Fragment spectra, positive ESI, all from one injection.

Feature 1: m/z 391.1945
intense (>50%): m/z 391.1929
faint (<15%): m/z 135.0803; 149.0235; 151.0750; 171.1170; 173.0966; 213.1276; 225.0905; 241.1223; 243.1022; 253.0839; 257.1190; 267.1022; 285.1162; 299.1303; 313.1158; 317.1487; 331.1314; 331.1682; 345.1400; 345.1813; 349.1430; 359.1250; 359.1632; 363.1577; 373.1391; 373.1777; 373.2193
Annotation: Low-mass fragments fit 171.1170 C13H15+, 135.0803 C9H11O+. No formula scored well. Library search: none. Retention time: 397 s.

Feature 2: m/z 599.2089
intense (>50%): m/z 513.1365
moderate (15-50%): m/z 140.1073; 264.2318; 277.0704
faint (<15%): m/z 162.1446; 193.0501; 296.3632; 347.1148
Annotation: Ion formula probably C29H36NaO12+. Confidence 0.53. Retention time: 876 s.
Annotated peaks: 513.1365: C24H26NaO11+ loss of C5H10O; 277.0704: C14H13O6+; 193.0501: C10H9O4+

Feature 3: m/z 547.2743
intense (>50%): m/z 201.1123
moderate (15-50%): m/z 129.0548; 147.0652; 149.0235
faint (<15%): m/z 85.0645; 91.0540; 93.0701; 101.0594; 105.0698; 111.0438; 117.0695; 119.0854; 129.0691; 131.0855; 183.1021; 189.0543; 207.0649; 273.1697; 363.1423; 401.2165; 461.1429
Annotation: Ion C26H43O12+, likely [M+H]+ of C26H42O12; structure open. Likely class: Carboxylic acids and derivatives. Confidence 0.77. Retention time: 904 s.
Structure candidates for C26H42O12 [M+H]+, most likely first: O=C(O)CCCCC(=O)OCCCCOC(=O)CCCCC(=O)OCCCCOC(=O)CCCCC(=O)O (in silico): 0.16; other: 0.84
Annotated peaks: 401.2165: C20H33O8+ loss of C6H10O4; 273.1697: C14H25O5+; 207.0649: C11H11O4+; 201.1123: C10H17O4+; 189.0543: C11H9O3+; 183.1021: C10H15O3+; 149.0235: C8H5O3+; 147.0652: C6H11O4+; 131.0855: C10H11+; 129.0548: C6H9O3+; 111.0438: C6H7O2+; 101.0594: C5H9O2+; 93.0701: C7H9+

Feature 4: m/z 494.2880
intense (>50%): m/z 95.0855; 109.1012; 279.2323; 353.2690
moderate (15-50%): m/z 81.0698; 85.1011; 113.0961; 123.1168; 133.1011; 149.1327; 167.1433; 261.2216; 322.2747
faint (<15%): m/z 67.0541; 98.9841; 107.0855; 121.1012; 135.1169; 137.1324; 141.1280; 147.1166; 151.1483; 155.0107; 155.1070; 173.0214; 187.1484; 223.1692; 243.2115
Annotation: Tentatively the lipid LPE 18:2;O (C23H44NO8P, [M+H]+). Confidence 0.77. Retention time: 924 s.
Annotated peaks: 353.2690: C21H37O4+ loss of C2H8NO4P; 322.2747: C20H36NO2+ loss of C3H9O6P; 279.2323: C18H31O2+; 261.2216: C18H29O+; 243.2115: C18H27+; 223.1692: C14H23O2+; 187.1484: C14H19+; 173.0214: C3H10O6P+; 167.1433: C11H19O+; 155.1070: C9H15O2+; 155.0107: C3H8O5P+; 151.1483: C11H19+; 149.1327: C11H17+; 147.1166: C11H15+; 141.1280: C9H17O+; 137.1324: C10H17+; 135.1169: C10H15+; 133.1011: C10H13+; 123.1168: C9H15+; 121.1012: C9H13+; 113.0961: C7H13O+; 109.1012: C8H13+; 107.0855: C8H11+; 98.9841: H4O4P+; 95.0855: C7H11+; 85.1011: C6H13+; 81.0698: C6H9+; 67.0541: C5H7+

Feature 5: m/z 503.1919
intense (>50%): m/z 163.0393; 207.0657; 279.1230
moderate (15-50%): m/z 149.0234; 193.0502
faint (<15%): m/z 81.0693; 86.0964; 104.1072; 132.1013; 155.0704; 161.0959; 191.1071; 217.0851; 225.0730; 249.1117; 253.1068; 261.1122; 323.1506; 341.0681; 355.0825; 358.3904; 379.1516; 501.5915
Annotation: Low-mass fragments fit 104.1072 C5H14NO+, 86.0964 C5H12N+. No formula scored well. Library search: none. Retention time: 1027 s.

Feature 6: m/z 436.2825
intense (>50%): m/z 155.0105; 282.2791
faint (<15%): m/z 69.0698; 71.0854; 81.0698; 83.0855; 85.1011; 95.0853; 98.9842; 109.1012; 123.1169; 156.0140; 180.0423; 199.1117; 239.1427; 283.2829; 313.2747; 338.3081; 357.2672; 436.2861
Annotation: Likely the lipid LPE 16:0 (C21H44NO7P, [M+H-H2O]+). Confidence 0.70. Retention time: 1092 s.
Annotated peaks: 436.2861: C21H43NO6P+ precursor; 313.2747: C19H37O3+ loss of C2H6NO3P; 282.2791: C18H36NO+ loss of C3H7O5P; 239.1427: C17H19O+ loss of C4H24NO5P; 199.1117: C14H15O+; 180.0423: C5H11NO4P+; 155.0105: C3H8O5P+; 123.1169: C9H15+; 109.1012: C8H13+; 98.9842: H4O4P+; 95.0853: C7H11+; 85.1011: C6H13+; 83.0855: C6H11+; 81.0698: C6H9+; 71.0854: C5H11+; 69.0698: C5H9+

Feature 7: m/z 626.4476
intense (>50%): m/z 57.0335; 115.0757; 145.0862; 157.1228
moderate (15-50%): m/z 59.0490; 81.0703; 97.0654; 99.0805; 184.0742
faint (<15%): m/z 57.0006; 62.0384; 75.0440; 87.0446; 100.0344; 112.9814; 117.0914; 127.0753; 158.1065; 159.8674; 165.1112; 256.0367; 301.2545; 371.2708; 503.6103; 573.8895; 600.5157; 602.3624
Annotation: Ion C31H64NO11+, likely [M+NH4]+ of C31H60O11; structure open. Confidence 0.82. Retention time: 1122 s.
Annotated peaks: 165.1112: C7H17O4+; 157.1228: C9H17O2+; 145.0862: C7H13O3+; 127.0753: C7H11O2+; 117.0914: C6H13O2+; 115.0757: C6H11O2+; 99.0805: C6H11O+; 97.0654: C6H9O+; 87.0446: C4H7O2+; 81.0703: C6H9+; 75.0440: C3H7O2+; 59.0490: C3H7O+; 57.0335: C3H5O+

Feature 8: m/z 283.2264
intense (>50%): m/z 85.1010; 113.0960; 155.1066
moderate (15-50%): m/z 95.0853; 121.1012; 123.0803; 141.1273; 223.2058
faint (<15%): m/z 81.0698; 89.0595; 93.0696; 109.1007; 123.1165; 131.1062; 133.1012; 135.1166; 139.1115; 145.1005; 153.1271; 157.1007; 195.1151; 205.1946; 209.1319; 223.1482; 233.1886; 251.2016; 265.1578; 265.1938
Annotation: Tentatively the lipid FA 16:2;O methyl ester (C17H30O3, [M+H]+). Confidence 0.58. Retention time: 1189 s.
Annotated peaks: 251.2016: C16H27O2+ loss of CH4O; 223.2058: C15H27O+ loss of C2H4O2; 205.1946: C15H25+ loss of C2H6O3; 155.1066: C9H15O2+ loss of C8H16O; 153.1271: C10H17O+ loss of C7H14O2; 145.1005: C11H13+ loss of C6H18O3; 141.1273: C9H17O+ loss of C8H14O2; 139.1115: C9H15O+ loss of C8H16O2; 135.1166: C10H15+ loss of C7H16O3; 133.1012: C10H13+ loss of C7H18O3; 131.1062: C7H15O2+ loss of C10H16O; 123.1165: C9H15+ loss of C8H16O3; 123.0803: C8H11O+ loss of C9H20O2; 121.1012: C9H13+ loss of C8H18O3; 113.0960: C7H13O+ loss of C10H18O2; 109.1007: C8H13+ loss of C9H18O3; 95.0853: C7H11+ loss of C10H20O3; 93.0696: C7H9+ loss of C10H22O3; 85.1010: C6H13+ loss of C11H18O3; 81.0698: C6H9+

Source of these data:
Source given for the study: environmental samples
Acquired on: Q Exactive
Study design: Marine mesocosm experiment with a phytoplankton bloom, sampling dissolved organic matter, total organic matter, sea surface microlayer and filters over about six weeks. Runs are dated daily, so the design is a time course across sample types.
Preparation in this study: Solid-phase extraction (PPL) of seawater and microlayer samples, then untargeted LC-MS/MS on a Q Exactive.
Material: total organic matter
Setting: seaspray mesocosm
Extract: solid-phase extraction (PPL)
Dataset: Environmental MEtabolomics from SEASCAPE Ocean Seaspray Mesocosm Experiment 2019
